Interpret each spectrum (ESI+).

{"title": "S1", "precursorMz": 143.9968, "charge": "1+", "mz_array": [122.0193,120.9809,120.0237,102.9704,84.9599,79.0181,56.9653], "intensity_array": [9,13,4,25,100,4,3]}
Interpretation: Reads as inorganic or metal-containing ion. It comes off at 106 s.

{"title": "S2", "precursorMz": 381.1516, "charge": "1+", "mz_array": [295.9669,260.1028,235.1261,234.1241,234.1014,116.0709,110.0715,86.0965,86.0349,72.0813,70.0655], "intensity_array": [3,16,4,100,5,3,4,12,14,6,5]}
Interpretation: Small ions: 86.0965 C5H12N+, 72.0813 C4H10N+, 70.0655 C4H8N+. Formula: undetermined. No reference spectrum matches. It comes off at 107 s.

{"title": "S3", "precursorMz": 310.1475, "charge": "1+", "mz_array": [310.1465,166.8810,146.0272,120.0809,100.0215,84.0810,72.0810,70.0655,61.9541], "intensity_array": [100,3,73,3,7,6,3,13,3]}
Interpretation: Tentative composition C16H24NO3S+. This scan alone may not settle the call. It comes off at 107 s.
Annotated peaks: 70.0655: C4H8N+ | 84.0810: C5H10N+ | 100.0215: C4H6NS+ | 120.0809: C8H10N+ | 146.0272: C5H8NO2S+ | 310.1465: C16H24NO3S+ precursor
Possible structures for C16H23NO3S [M+H]+ (probability): CCC(C)(C)c1ccc(OCC2NC(C(=O)O)CS2)cc1 (0.15) | Cc1ccc(C(C)(C)C)c(OCC2NC(C(=O)O)CS2)c1 (0.03) | none of these (0.82)

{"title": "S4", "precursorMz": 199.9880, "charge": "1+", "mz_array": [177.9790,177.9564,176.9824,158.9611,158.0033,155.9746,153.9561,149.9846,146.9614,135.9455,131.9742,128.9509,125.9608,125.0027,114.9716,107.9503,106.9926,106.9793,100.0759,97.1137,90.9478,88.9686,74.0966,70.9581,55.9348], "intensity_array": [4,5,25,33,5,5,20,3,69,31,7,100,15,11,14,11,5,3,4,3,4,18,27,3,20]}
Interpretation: Reads as inorganic or metal-containing ion. It comes off at 108 s.

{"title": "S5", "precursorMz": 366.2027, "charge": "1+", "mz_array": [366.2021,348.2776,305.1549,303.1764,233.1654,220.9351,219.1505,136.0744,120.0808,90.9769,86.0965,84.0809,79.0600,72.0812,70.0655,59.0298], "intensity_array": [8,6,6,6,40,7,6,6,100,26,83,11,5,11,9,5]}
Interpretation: [M+H]+ of C18H27N3O5; a weak lead is Phe-Leu-Ser, CC(C)CC(NC(=O)C(N)Cc1ccccc1)C(=O)NC(CO)C(=O)O or something close to it. It comes off at 108 s.
Annotated peaks: 70.0655: C4H8N+ | 72.0812: C4H10N+ | 84.0809: C5H10N+ | 86.0965: C5H12N+ | 120.0808: C8H10N+ | 233.1654: C14H21N2O+ | 366.2021: C18H28N3O5+ precursor
Possible structures for C18H27N3O5 [M+H]+ (probability): Phe-Ile-Ser, CCC(C)C(NC(=O)C(N)Cc1ccccc1)C(=O)NC(CO)C(=O)O (0.17) | Phe-Leu-Ser, CC(C)CC(NC(=O)C(N)Cc1ccccc1)C(=O)NC(CO)C(=O)O (0.17) | Leu-Phe-Ser, CC(C)CC(N)C(=O)NC(Cc1ccccc1)C(=O)NC(CO)C(=O)O (0.03) | none of these (0.63)

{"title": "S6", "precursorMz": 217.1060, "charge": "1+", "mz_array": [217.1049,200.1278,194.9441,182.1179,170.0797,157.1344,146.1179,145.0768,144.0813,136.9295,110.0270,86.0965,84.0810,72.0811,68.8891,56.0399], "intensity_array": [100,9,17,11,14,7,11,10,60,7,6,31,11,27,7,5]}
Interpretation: Tentative composition C9H14N4NaO+. This scan alone may not settle the call. It comes off at 109 s.

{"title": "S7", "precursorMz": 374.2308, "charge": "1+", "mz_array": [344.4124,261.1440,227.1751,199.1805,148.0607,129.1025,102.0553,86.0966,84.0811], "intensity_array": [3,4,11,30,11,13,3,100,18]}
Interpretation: [M+H]+ of C17H31N3O6; a weak lead is Ile-Ile-Glu, CCC(C)C(N)C(=O)NC(C(=O)NC(CCC(=O)O)C(=O)O)C(C)CC or something close to it. It comes off at 109 s.
Annotated peaks: 84.0811: C5H10N+ | 86.0966: C5H12N+ | 129.1025: C6H13N2O+ | 148.0607: C5H10NO4+ | 199.1805: C11H23N2O+ | 227.1751: C12H23N2O2+ | 261.1440: C11H21N2O5+
Possible structures for C17H31N3O6 [M+H]+ (probability): Ile-Ile-Glu, CCC(C)C(N)C(=O)NC(C(=O)NC(CCC(=O)O)C(=O)O)C(C)CC (0.17) | Leu-Leu-Glu, CC(C)CC(N)C(=O)NC(CC(C)C)C(=O)NC(CCC(=O)O)C(=O)O (0.10) | Ile-Leu-Glu, CCC(C)C(N)C(=O)NC(CC(C)C)C(=O)NC(CCC(=O)O)C(=O)O (0.07) | Leu-Ile-Glu, CCC(C)C(NC(=O)C(N)CC(C)C)C(=O)NC(CCC(=O)O)C(=O)O (0.05) | none of these (0.61)

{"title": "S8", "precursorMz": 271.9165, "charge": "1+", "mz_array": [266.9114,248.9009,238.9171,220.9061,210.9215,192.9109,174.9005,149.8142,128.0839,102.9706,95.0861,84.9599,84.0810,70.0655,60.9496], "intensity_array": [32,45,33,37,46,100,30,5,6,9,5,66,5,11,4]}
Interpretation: Reads as inorganic or metal-containing ion. It comes off at 110 s.

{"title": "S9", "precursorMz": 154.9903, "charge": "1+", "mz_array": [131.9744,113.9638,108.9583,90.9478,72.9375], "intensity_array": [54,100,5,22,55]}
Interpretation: Reads as inorganic or metal-containing ion. It comes off at 111 s.

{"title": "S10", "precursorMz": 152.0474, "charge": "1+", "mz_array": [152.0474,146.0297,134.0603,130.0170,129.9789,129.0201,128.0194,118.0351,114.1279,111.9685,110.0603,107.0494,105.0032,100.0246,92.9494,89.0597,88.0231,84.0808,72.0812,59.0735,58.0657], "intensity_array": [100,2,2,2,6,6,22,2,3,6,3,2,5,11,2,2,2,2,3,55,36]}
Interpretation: Small ions: 72.0812 C4H10N+, 58.0657 C3H8N+. Formula: undetermined. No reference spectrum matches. It comes off at 111 s.

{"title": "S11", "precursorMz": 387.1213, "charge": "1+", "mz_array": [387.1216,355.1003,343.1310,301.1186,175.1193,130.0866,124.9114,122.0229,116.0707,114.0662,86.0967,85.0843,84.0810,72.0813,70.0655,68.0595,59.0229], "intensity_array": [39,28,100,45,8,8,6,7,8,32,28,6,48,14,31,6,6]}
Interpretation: Losses from the precursor: CO2 to 343.1310. Small ions: 130.0866 C6H12NO2+, 116.0707 C5H10NO2+, 114.0662 C4H8N3O+, 86.0967 C5H12N+, 84.0810 C5H10N+, 72.0813 C4H10N+, 70.0655 C4H8N+. Often a marker: 86.0967 (leucine or isoleucine immonium), 84.0810 (lysine or pipecolate immonium), 70.0655 (proline immonium); isomers are possible. Formula: undetermined. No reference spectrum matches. It comes off at 113 s.

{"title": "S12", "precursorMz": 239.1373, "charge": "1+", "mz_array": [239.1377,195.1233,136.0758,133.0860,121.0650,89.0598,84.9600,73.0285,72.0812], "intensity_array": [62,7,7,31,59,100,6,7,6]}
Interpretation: Tentative composition C10H20N2NaO3+. Another ion of the same compound would help confirm this. It comes off at 113 s.
Annotated peaks: 72.0812: C4H10N+ | 73.0285: C3H5O2+ | 89.0598: C4H9O2+ | 121.0650: C8H9O+ | 133.0860: C6H13O3+ | 136.0758: C8H10NO+ | 239.1377: C10H20N2NaO3+ precursor

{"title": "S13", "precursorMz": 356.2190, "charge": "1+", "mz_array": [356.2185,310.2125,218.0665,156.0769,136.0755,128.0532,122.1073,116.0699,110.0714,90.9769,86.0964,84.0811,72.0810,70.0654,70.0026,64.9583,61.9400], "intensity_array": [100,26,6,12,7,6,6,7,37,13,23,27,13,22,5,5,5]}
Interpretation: C17H30N3O5+; most likely C17H29N3O5 as [M+H]+. No structure assigned. Class: Carboxylic acids and derivatives. This scan alone may not settle the call. It comes off at 113 s.
Annotated peaks: 70.0654: C4H8N+ | 72.0810: C4H10N+ | 84.0811: C5H10N+ | 86.0964: C5H12N+ | 110.0714: C5H8N3+ | 116.0699: C5H10NO2+ | 136.0755: C8H10NO+ | 156.0769: C6H10N3O2+ | 310.2125: C16H28N3O3+ loss of CH2O2 | 356.2185: C17H30N3O5+ precursor

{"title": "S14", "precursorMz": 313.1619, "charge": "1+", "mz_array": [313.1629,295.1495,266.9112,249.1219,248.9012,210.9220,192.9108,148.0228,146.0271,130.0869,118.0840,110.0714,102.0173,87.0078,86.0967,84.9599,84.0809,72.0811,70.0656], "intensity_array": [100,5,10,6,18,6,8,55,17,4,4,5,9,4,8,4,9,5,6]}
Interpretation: Small ions: 130.0869 C6H12NO2+, 110.0714 C5H8N3+, 87.0078 C3H3O3+, 86.0967 C5H12N+, 84.0809 C5H10N+, 72.0811 C4H10N+, 70.0656 C4H8N+. Often a marker: 84.0809 (lysine or pipecolate immonium); isomers are possible. Formula: undetermined. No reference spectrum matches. It comes off at 115 s.

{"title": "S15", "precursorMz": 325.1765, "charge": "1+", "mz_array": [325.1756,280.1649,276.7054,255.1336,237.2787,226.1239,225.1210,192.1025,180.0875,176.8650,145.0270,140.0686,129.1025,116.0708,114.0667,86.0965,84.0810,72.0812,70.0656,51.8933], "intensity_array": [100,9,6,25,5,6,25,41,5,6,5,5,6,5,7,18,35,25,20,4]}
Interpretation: Tentative composition C16H25N2O5+. This spectrum alone may not be enough to confirm it. It comes off at 116 s.
Annotated peaks: 70.0656: C4H8N+ | 72.0812: C4H10N+ | 84.0810: C5H10N+ | 86.0965: C5H12N+ | 116.0708: C5H10NO2+ | 129.1025: C6H13N2O+ | 180.0875: C6H14NO5+ | 192.1025: C11H14NO2+ | 255.1336: C12H19N2O4+ loss of C4H6O | 325.1756: C16H25N2O5+ precursor

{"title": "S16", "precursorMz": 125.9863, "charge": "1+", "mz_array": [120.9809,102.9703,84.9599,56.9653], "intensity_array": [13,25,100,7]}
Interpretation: Likely calcium adduct ion: CaC3H4NO2+. It comes off at 116 s.

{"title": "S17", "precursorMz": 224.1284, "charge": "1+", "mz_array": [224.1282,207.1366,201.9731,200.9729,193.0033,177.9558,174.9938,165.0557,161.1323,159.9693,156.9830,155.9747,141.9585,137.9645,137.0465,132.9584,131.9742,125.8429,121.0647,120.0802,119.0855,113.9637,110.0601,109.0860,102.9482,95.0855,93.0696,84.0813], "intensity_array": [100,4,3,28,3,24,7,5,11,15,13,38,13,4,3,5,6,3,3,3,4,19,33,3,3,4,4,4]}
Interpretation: Tentative composition C12H18NO3+. This scan alone may not settle the call. It comes off at 117 s.

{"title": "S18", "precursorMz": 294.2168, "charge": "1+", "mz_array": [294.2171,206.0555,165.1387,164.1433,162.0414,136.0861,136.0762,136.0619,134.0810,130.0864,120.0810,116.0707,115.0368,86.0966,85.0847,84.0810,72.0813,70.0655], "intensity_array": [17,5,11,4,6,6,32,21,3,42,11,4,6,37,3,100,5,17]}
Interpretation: Tentative composition C16H28N3O2+. It comes off at 119 s.
Annotated peaks: 70.0655: C4H8N+ | 72.0813: C4H10N+ | 84.0810: C5H10N+ | 86.0966: C5H12N+ | 120.0810: C8H10N+ | 130.0864: C6H12NO2+ | 136.0762: C8H10NO+ | 136.0861: C7H10N3+ | 164.1433: C11H18N+ | 165.1387: C10H17N2+ | 294.2171: C16H28N3O2+ precursor

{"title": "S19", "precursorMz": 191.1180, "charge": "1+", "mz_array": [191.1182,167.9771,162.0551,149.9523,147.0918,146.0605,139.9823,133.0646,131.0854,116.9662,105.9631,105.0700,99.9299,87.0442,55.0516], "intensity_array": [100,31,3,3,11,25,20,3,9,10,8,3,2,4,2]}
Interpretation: Tentative composition C11H15N2O+. May be an in-source fragment. It comes off at 119 s.
